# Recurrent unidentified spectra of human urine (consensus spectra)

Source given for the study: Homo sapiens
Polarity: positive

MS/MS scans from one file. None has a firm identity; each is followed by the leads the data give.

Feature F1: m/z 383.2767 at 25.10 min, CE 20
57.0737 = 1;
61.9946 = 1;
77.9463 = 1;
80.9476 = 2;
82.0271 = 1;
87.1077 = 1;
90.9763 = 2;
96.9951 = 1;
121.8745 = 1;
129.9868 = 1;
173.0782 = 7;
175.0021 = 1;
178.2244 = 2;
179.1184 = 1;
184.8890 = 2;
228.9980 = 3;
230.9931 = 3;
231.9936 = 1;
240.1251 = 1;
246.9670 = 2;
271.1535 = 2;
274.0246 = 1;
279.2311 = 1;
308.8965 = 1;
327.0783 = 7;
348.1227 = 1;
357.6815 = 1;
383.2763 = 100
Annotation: Ion formula probably C20H40NaO5+. A better scan would help confirm this.

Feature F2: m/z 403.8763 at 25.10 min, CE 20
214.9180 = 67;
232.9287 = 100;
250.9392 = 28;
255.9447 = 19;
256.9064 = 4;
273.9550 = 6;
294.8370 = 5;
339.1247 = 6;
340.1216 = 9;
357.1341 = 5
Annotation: Reads as inorganic or metal-containing ion. Estimated probability 0.80.

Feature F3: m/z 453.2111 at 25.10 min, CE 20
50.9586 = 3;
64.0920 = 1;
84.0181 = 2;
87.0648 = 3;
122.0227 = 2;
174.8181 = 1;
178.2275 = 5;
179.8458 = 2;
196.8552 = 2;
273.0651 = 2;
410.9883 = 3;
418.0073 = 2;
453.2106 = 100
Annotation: Ion formula probably C18H38KO10+. Another ion of the same compound would help confirm this.

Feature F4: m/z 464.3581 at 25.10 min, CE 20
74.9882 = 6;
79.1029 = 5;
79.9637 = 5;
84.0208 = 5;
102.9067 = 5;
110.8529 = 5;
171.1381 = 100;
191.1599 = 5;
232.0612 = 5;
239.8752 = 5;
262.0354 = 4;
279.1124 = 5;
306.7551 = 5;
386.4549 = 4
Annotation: Tentative formulas, best first: C24H50NO7+ (33% of fragment height). Small ions: 171.1381 C10H19O2+.

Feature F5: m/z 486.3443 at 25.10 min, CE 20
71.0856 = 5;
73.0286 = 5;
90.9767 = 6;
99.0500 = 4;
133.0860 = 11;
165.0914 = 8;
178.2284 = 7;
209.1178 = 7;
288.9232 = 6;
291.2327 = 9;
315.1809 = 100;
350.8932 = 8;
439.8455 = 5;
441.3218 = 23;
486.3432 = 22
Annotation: Tentative formulas, best first: C26H48NO7+ (58% of fragment height). Precursor loses CH3NO to 441.3218. Small ions: 165.0914 C10H13O2+, 133.0860 C6H13O3+, 73.0286 C3H5O2+.

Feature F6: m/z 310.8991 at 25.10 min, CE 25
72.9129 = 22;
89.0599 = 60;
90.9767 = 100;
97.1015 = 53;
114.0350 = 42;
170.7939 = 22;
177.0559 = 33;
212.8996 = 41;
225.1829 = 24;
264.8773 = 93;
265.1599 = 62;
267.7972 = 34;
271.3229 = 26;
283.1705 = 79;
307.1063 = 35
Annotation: Small ions: 97.1015 C7H13+, 89.0599 C4H9O2+. Possible markers: 89.0599 (polyethylene glycol unit).

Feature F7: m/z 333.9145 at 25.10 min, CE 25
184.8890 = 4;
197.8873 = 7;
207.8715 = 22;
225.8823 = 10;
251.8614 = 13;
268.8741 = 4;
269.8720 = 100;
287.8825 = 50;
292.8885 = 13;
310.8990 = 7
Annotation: Reads as inorganic or metal-containing ion. Estimated probability 0.80.

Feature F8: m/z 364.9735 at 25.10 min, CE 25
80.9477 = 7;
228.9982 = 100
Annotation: Tentative formulas, best first: C10H6FN2O10S+ (42% of fragment height).

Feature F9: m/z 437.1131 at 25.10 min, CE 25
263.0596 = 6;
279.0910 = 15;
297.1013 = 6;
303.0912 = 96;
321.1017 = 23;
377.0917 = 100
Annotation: Tentative formulas, best first: C18H21N4O7S+ (83% of fragment height); C18H27ClO8P+ (83% of fragment height). Top candidate: [M+H]+ of C18H20N4O7S. If C18H21N4O7S+: assigned ions: 377.0917 C16H17N4O5S+, 303.0912 C14H15N4O2S+, 297.1013 C12H17N4O3S+. Precursor loses C2H4O2 to 377.0917.

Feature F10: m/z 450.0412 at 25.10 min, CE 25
236.0354 = 12;
370.0838 = 100 C16H15F3N3O2S+ loss of SO3;
450.0409 = 27 C16H15F3N3O5S2+ precursor
Annotation: [M+H]+ of C16H14F3N3O5S2; a weak lead is Cc1c(OCC(F)(F)F)ccnc1CSc1nc2ccc(OS(=O)(=O)O)cc2[nH]1 or something close to it. Estimated probability 0.51.
Ranked candidates for C16H14F3N3O5S2 [M+H]+: Cc1c(OCC(F)(F)F)ccnc1CSc1nc2ccc(OS(=O)(=O)O)cc2[nH]1 (0.36); Cc1c(OCC(F)(F)F)ccnc1CSc1nc2c(OS(=O)(=O)O)cccc2[nH]1 (0.21); none of these (0.43)

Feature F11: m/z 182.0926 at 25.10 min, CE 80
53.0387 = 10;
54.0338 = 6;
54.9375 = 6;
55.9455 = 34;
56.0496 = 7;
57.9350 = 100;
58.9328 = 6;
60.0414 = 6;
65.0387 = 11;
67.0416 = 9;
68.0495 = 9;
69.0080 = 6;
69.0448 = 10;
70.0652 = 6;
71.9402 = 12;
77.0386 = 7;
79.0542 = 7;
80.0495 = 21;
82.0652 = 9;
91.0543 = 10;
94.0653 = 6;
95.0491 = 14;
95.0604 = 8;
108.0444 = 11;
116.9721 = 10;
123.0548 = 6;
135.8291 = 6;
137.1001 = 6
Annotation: Ion formula probably C8H12N3O2+. Some main peaks are unassigned, so the spectrum may be mixed.

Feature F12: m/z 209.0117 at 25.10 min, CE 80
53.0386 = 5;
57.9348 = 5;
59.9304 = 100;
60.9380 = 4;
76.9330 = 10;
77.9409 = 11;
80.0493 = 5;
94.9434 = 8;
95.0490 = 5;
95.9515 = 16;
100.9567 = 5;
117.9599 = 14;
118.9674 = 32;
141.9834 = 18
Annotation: Reads as inorganic or metal-containing ion. Estimated probability 0.65.

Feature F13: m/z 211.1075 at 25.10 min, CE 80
58.0650 = 22 C3H8N+ loss of C7H7NO3;
61.9279 = 51;
68.0496 = 59 C4H6N+ loss of C6H9NO3;
70.0652 = 100 C4H8N+ loss of C6H7NO3;
75.0648 = 6;
84.0442 = 7 C4H6NO+ loss of C6H9NO2;
84.0680 = 6;
86.0599 = 20 C4H8NO+ loss of C6H7NO2;
96.9410 = 13;
97.9488 = 11;
98.0601 = 37 C5H8NO+ loss of C5H7NO2;
106.0650 = 9 C7H8N+ loss of C3H7NO3;
137.8596 = 5;
160.9274 = 6
Annotation: C10H15N2O3+; most likely C10H14N2O3 as [M+H]+. No structure assigned. Class: Carboxylic acids and derivatives. Estimated probability 0.87.
Ranked candidates for C10H14N2O3 [M+H]+: Cyclic-Pro-hyp, O=C1C2CC(O)CN2C(=O)C2CCCN12 (0.15); none of these (0.85)

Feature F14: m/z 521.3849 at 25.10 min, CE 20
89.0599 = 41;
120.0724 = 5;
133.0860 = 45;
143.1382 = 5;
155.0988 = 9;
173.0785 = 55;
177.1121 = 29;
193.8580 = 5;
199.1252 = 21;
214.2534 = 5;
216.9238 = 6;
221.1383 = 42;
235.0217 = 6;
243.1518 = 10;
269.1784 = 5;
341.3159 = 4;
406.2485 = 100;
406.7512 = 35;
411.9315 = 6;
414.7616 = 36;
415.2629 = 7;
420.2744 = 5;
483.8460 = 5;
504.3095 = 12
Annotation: Small ions: 133.0860 C6H13O3+, 89.0599 C4H9O2+. Possible markers: 133.0860 (polyethylene glycol unit), 89.0599 (polyethylene glycol unit).

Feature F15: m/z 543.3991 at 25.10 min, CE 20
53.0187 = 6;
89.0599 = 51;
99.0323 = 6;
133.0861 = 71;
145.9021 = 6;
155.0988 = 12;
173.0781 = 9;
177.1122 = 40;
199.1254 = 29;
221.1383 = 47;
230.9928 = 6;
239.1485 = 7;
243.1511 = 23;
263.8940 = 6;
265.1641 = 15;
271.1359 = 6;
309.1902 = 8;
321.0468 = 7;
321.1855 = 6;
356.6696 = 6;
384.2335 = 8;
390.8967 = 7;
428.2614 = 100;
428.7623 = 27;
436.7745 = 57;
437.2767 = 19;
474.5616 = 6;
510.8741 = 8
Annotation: Small ions: 133.0861 C6H13O3+, 89.0599 C4H9O2+. Possible markers: 133.0861 (polyethylene glycol unit), 89.0599 (polyethylene glycol unit).

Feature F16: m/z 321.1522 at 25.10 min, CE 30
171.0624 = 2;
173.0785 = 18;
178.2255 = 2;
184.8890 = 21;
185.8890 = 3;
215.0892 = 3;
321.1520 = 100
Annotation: C12H26NaO8+; most likely C12H26O8 as [M+Na]+. No structure assigned.

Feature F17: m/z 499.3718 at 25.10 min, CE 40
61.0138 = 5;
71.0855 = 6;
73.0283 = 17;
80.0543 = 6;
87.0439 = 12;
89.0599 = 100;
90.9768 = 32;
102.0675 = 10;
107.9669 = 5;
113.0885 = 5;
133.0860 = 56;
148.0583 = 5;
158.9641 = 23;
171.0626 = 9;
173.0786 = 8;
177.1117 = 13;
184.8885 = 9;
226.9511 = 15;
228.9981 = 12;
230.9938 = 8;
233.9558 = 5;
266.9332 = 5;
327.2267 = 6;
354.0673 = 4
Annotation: Small ions: 133.0860 C6H13O3+, 89.0599 C4H9O2+, 87.0439 C4H7O2+, 73.0283 C3H5O2+, 71.0855 C5H11+. Possible markers: 133.0860 (polyethylene glycol unit), 89.0599 (polyethylene glycol unit).

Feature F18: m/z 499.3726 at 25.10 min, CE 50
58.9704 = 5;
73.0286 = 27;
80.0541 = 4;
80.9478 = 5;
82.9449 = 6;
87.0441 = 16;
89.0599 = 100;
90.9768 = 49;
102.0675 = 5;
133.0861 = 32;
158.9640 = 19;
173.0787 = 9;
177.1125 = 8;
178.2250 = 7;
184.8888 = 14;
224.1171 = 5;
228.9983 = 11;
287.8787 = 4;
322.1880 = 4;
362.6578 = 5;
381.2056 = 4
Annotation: Small ions: 133.0861 C6H13O3+, 89.0599 C4H9O2+, 87.0441 C4H7O2+, 73.0286 C3H5O2+. Possible markers: 133.0861 (polyethylene glycol unit), 89.0599 (polyethylene glycol unit).

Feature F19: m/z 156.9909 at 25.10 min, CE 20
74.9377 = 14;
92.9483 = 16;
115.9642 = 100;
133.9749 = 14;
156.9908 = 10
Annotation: Reads as inorganic or metal-containing ion. Estimated probability 0.80.
